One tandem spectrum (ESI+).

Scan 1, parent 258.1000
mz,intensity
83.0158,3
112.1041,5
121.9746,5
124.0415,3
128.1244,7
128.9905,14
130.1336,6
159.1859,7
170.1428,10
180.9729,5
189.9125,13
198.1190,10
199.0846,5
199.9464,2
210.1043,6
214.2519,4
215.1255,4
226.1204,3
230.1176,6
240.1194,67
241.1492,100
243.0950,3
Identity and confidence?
By mass alone: 130.1336 C6H16N3+. No confident formula. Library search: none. RT = 291 s

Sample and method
Source: Homo sapiens
MS platform: LTQ Velos ETD
Clinical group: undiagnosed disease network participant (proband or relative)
Method: LC-MS/MS lipidomics positive mode
Material: blood plasma
Data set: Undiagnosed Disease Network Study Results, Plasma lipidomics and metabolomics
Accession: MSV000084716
